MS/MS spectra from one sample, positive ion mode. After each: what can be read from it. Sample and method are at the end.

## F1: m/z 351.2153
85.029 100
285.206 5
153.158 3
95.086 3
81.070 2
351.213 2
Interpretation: Ion formula probably C20H31O5+. This spectrum alone may not be enough to confirm it. Elutes at 2.8 min.
Fragment ions: 85.029 C4H5O2+; 285.206 C16H29O4+ loss of C4H2O; 351.213 precursor
Ranked candidates for C20H30O5 [M+H]+: CC=CC=CC(=O)OC1(C)C(=O)OC(C(C)CC(C)=CC)C(C)C1O: 0.06; Streptenol H, CC=CC=CC(=O)CC(O)CCOC(CCO)CC(=O)C=CC=CC: 0.03; CC=CC=CC(=O)OC1C(C)C(C(C)CC(C)=CC)OC(=O)C1(C)O: 0.03; none of these: 0.88

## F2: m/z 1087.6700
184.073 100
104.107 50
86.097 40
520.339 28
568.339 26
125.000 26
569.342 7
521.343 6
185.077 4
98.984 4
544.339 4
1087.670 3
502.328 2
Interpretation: Ion formula probably C56H101N2O14P2+. Elutes at 2.8 min.
Fragment ions: 86.097 C5H12N+; 104.107 C5H14NO+; 125.000 C2H6O4P+; 184.073 C5H15NO4P+; 1087.670 precursor

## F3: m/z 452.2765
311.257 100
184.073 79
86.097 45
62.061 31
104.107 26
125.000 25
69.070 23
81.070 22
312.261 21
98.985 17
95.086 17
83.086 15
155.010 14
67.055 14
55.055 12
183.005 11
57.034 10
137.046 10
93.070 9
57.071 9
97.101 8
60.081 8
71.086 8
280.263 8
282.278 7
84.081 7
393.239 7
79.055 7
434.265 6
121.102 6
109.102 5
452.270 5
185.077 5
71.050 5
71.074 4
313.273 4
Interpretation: The ion is C21H43NO7P+. Class: Glycerophospholipids. Elutes at 2.8 min.
Fragment ions: 55.055 C4H7+; 57.034 C3H5O+; 57.071 C4H9+; 60.081 C3H10N+; 62.061 C2H8NO+; 67.055 C5H7+; 69.070 C5H9+; 71.050 C4H7O+; 71.086 C5H11+; 79.055 C6H7+; 81.070 C6H9+; 83.086 C6H11+; 84.081 C5H10N+; 86.097 C5H12N+; 93.070 C7H9+; 95.086 C7H11+; 97.101 C7H13+; 98.985 H4O4P+; 104.107 C5H14NO+; 109.102 C8H13+; 121.102 C9H13+; 125.000 C2H6O4P+; 155.010 C3H8O5P+; 183.005 C4H8O6P+; 184.073 C5H15NO4P+; 280.263 C18H34NO+ loss of C3H9O6P

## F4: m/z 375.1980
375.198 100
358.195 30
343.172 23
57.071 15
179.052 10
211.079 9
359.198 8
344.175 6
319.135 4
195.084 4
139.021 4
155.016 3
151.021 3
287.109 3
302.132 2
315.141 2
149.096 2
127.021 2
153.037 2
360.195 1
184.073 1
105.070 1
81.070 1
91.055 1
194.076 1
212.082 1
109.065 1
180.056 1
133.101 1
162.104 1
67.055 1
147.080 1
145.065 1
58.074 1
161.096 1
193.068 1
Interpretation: Reads as iron adduct ion (FeC18H38NOCl+). Elutes at 2.8 min.

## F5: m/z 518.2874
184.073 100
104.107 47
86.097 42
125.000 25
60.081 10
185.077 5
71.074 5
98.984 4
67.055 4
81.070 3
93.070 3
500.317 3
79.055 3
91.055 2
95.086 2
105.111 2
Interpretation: Ion formula probably C23H46NNaO8P+. This ion alone may not settle the call. Elutes at 2.7 min.
Fragment ions: 60.081 C3H10N+; 86.097 C5H12N+; 104.107 C5H14NO+

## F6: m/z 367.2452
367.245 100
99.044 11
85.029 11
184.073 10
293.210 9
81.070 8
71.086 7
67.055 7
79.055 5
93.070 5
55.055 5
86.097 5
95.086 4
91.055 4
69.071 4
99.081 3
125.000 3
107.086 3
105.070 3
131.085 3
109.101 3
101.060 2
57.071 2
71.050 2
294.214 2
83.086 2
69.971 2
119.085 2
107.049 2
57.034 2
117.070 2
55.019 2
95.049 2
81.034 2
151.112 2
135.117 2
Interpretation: By mass alone: 135.117 C10H15+, 131.085 C10H11+, 119.085 C9H11+, 117.070 C9H9+, 109.101 C8H13+, 107.086 C8H11+, 107.049 C7H7O+, 105.070 C8H9+, 101.060 C5H9O2+, 99.081 C6H11O+, 99.044 C5H7O2+, 95.086 C7H11+, 95.049 C6H7O+, 93.070 C7H9+, 91.055 C7H7+, 86.097 C5H12N+, 85.029 C4H5O2+, 83.086 C6H11+, 81.070 C6H9+, 81.034 C5H5O+, 79.055 C6H7+, 71.086 C5H11+, 71.050 C4H7O+, 69.071 C5H9+, 67.055 C5H7+, 57.071 C4H9+, 57.034 C3H5O+, 55.055 C4H7+, 55.019 C3H3O+. Elutes at 2.8 min.

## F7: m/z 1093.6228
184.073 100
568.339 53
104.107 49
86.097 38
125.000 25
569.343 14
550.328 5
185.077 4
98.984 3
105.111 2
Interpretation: By mass alone: 104.107 C5H14NO+, 86.097 C5H12N+. Elutes at 2.8 min.

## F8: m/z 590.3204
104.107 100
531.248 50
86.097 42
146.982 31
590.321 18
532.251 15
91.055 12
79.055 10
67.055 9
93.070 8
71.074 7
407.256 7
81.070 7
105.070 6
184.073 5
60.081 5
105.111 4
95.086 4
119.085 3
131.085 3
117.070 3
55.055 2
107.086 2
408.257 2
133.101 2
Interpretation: Tentatively the lipid LPC 22:6 (C30H50NO7P, [M+Na]+). Elutes at 2.8 min.
Fragment ions: 60.081 C3H10N+; 67.055 C5H7+; 79.055 C6H7+; 81.070 C6H9+; 86.097 C5H12N+; 91.055 C7H7+; 93.070 C7H9+; 95.086 C7H11+; 104.107 C5H14NO+; 105.070 C8H9+; 146.982 C2H5NaO4P+; 531.248 C27H41NaO7P+ loss of C3H9N; 590.321 precursor

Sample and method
Species: Mus musculus
MS platform: Q Exactive
Latitude and longitude as deposited: 35.19 N, 97.44 W
Material: heart slices
Extract: aqueous only, no organic extraction
Method: C8 column, positive mode, Q Exactive
Data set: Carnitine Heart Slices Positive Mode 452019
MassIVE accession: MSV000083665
